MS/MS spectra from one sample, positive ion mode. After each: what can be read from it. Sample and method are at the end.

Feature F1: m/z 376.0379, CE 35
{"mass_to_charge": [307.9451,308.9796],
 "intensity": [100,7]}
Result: Best ion formula, uncertain: C15H17Cl3N3O2+. This scan alone may not settle the call. Much of the strong signal is not assigned to this ion. RT = 14.9 min

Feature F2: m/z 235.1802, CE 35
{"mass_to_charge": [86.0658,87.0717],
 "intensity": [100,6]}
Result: Best ion formula, uncertain: C14H23N2O+. Much of the strong signal is not assigned to this ion. RT = 14.9 min

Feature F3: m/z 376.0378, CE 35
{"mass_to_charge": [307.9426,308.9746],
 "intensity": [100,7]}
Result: Composition C15H17Cl3N3O2+; not identified further. This scan alone may not settle the call. Much of the strong signal is not assigned to this ion. RT = 14.8 min

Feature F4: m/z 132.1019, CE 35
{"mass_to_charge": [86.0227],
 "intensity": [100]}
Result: Best ion formula, uncertain: C6H14NO2+. Much of the strong signal is not assigned to this ion. RT = 14.8 min

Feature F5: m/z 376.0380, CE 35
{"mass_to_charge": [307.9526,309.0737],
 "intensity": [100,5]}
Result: Best ion formula, uncertain: C15H17Cl3N3O2+. This scan alone may not settle the call. Much of the strong signal is not assigned to this ion. RT = 14.7 min

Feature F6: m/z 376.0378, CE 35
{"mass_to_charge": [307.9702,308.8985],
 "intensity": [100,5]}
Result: Composition C15H17Cl3N3O2+; not identified further. This scan alone may not settle the call. Much of the strong signal is not assigned to this ion. RT = 14.8 min

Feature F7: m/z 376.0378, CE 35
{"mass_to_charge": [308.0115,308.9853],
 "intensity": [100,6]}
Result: Tentatively Prochloraz, CCCN(CCOc1c(Cl)cc(Cl)cc1Cl)C(=O)n1ccnc1 (C15H16Cl3N3O2, [M+H]+). Confidence 0.58. RT = 14.9 min.
Possible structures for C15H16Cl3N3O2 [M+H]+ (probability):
Prochloraz, CCCN(CCOc1c(Cl)cc(Cl)cc1Cl)C(=O)n1ccnc1 (0.58)
something else (0.42)
Peak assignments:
308.0115 C11H13Cl3N3O+ (C4H4O lost)

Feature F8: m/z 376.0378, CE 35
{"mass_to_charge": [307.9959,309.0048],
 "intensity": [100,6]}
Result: Composition C15H17Cl3N3O2+; not identified further. This scan alone may not settle the call. Much of the strong signal is not assigned to this ion. RT = 14.8 min

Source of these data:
Source given for the study: Cucurbita maxima
Instrument: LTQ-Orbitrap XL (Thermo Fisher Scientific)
This injection: treatment: raw; organism: Cucurbita maxima; tissue: fruit; isolate: KDRI2022_SE67_CM0001
Study: LC-MS analysis of boiled squash
